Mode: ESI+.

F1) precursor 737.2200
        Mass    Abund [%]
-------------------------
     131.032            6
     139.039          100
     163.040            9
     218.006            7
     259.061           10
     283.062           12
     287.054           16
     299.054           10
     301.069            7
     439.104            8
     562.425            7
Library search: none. Tentative formulas, best first: C41H37O13+ (87% of fragment height). It comes off at 0.6 min.

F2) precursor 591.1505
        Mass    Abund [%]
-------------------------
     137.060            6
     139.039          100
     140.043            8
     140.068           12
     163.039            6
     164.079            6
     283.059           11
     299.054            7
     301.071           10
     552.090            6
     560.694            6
Best ion formula, uncertain: C31H27O12+. Estimated probability 0.52. It comes off at 0.8 min.
Ranked candidates for C31H26O12 [M+H]+: CCOC(=O)c1cc(C2Oc3cc(O)cc(O)c3CC2O)cc2c1C(=O)C(=O)C=C2C1Oc2cc(O)cc(O)c2CC1O (0.11) | not listed (0.89)
Annotated peaks: m/z 137.060 C8H9O2+ | m/z 139.039 C7H7O3+ | m/z 163.039 C9H7O3+ | m/z 283.059 C16H11O5+ | m/z 299.054 C16H11O6+ | m/z 301.071 C16H13O6+

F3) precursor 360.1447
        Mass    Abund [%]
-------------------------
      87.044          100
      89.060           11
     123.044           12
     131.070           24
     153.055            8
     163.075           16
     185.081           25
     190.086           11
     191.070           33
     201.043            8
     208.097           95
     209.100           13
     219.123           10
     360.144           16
Likely formula C19H21NO6 ([M+H]+, ion C19H22NO6+). Estimated probability 0.80. It comes off at 1.6 min.
Ranked candidates for C19H21NO6 [M+H]+: Oc1ccc(C2Oc3cc(O)c(C4CCCN4)c(O)c3CC2O)cc1O (in silico) (0.11) | Oc1ccc(C2Oc3c(c(O)cc(O)c3C3CCCN3)CC2O)cc1O (in silico) (0.05) | not listed (0.84)
Annotated peaks: m/z 87.044 C4H7O2+ | m/z 89.060 C4H9O2+ | m/z 123.044 C7H7O2+ | m/z 131.070 C6H11O3+ | m/z 153.055 C8H9O3+ | m/z 163.075 C10H11O2+ loss of C9H11NO4 | m/z 185.081 C9H13O4+ loss of C10H9NO2 | m/z 190.086 C11H12NO2+ loss of C8H10O4 | m/z 191.070 C11H11O3+ loss of C8H11NO3 | m/z 208.097 C11H14NO3+ loss of C8H8O3 | m/z 360.144 C19H22NO6+ (precursor)

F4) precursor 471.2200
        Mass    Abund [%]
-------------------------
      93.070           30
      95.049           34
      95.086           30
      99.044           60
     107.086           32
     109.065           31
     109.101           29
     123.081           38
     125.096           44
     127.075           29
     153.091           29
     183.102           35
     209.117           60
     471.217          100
Best ion formula, uncertain: C21H36NaO10+. It comes off at 2.7 min.
Annotated peaks: m/z 93.070 C7H9+ | m/z 95.049 C6H7O+ | m/z 95.086 C7H11+ | m/z 99.044 C5H7O2+ | m/z 107.086 C8H11+ | m/z 109.065 C7H9O+ | m/z 109.101 C8H13+ | m/z 127.075 C7H11O2+ | m/z 153.091 C9H13O2+ | m/z 183.102 C10H15O3+ | m/z 209.117 C12H17O3+ | m/z 471.217 C21H36NaO10+ (precursor)

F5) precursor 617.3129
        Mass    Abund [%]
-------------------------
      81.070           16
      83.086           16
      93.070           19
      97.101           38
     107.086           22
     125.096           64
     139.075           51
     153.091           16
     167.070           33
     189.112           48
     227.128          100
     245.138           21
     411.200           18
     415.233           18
Best ion formula, uncertain: C30H49O13+. It comes off at 3.3 min.
Annotated peaks: m/z 81.070 C6H9+ | m/z 83.086 C6H11+ | m/z 93.070 C7H9+ | m/z 97.101 C7H13+ | m/z 107.086 C8H11+ | m/z 139.075 C8H11O2+ | m/z 153.091 C9H13O2+ | m/z 167.070 C9H11O3+ | m/z 189.112 C9H17O4+ | m/z 227.128 C12H19O4+ | m/z 245.138 C12H21O5+ | m/z 411.200 C21H31O8+ | m/z 415.233 C21H35O8+

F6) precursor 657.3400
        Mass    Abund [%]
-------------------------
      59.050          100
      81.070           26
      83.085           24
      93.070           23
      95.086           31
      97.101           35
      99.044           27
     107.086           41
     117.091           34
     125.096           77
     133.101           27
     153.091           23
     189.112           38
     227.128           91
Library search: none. No formula scored well. Low-mass fragments fit 133.101 C10H13+, 107.086 C8H11+, 97.101 C7H13+, 95.086 C7H11+, 93.070 C7H9+, 83.085 C6H11+, 81.070 C6H9+, 59.050 C3H7O+. It comes off at 3.7 min.

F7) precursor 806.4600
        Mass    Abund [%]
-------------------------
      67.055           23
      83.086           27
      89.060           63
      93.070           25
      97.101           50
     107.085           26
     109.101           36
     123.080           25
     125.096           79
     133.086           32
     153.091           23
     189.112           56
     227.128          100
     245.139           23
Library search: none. No formula scored well. Low-mass fragments fit 109.101 C8H13+, 107.085 C8H11+, 97.101 C7H13+, 93.070 C7H9+, 89.060 C4H9O2+, 83.086 C6H11+, 67.055 C5H7+. Often a marker: 89.060 (polyethylene glycol unit); isomers are possible. It comes off at 3.8 min.

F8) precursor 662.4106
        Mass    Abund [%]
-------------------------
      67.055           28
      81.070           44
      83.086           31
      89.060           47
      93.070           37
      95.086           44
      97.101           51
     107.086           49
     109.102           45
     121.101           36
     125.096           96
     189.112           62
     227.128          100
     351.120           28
Best ion formula, uncertain: C33H60NO12+. Estimated probability 0.76. It comes off at 4.0 min.
Annotated peaks: m/z 67.055 C5H7+ | m/z 81.070 C6H9+ | m/z 83.086 C6H11+ | m/z 89.060 C4H9O2+ | m/z 93.070 C7H9+ | m/z 95.086 C7H11+ | m/z 97.101 C7H13+ | m/z 107.086 C8H11+ | m/z 109.102 C8H13+ | m/z 189.112 C9H17O4+ | m/z 227.128 C12H19O4+

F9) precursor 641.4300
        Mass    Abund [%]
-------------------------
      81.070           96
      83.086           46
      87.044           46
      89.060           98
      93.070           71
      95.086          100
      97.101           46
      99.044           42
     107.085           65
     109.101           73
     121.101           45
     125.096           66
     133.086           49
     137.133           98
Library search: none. No formula scored well. Low-mass fragments fit 137.133 C10H17+, 109.101 C8H13+, 107.085 C8H11+, 97.101 C7H13+, 95.086 C7H11+, 93.070 C7H9+, 89.060 C4H9O2+, 87.044 C4H7O2+, 83.086 C6H11+, 81.070 C6H9+. Often a marker: 89.060 (polyethylene glycol unit); isomers are possible. It comes off at 4.1 min.

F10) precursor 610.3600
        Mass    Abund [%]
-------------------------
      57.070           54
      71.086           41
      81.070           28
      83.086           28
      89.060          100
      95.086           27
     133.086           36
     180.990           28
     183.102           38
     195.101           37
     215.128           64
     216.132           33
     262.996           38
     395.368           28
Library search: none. No formula scored well. Low-mass fragments fit 95.086 C7H11+, 89.060 C4H9O2+, 83.086 C6H11+, 81.070 C6H9+, 71.086 C5H11+, 57.070 C4H9+. Often a marker: 89.060 (polyethylene glycol unit); isomers are possible. It comes off at 5.1 min.

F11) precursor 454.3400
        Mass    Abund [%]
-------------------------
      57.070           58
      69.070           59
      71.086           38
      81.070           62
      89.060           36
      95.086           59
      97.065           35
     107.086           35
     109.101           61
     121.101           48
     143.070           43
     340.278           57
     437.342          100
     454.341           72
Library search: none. No formula scored well. Low-mass fragments fit 109.101 C8H13+, 107.086 C8H11+, 95.086 C7H11+, 89.060 C4H9O2+, 81.070 C6H9+, 71.086 C5H11+, 69.070 C5H9+, 57.070 C4H9+. Often a marker: 89.060 (polyethylene glycol unit); isomers are possible. It comes off at 5.1 min.

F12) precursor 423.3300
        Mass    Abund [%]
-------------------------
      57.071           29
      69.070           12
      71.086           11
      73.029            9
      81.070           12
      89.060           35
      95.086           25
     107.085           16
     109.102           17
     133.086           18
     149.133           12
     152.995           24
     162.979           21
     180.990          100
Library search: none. No formula scored well. Low-mass fragments fit 149.133 C11H17+, 109.102 C8H13+, 107.085 C8H11+, 95.086 C7H11+, 89.060 C4H9O2+, 81.070 C6H9+, 73.029 C3H5O2+, 71.086 C5H11+, 69.070 C5H9+, 57.071 C4H9+. Often a marker: 89.060 (polyethylene glycol unit); isomers are possible. It comes off at 5.5 min.

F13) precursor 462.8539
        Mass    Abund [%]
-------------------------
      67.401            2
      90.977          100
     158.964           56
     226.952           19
Probably not a sample metabolite as such: salt cluster ion, C4H8O10Cl2Na6K+. Estimated probability 0.87. It comes off at 7.5 min.

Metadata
Species: Homo sapiens
MS platform: Q Exactive
Time: day 3
Extract: ethanol-water (9:1)
Material: oral cavity swab
Method: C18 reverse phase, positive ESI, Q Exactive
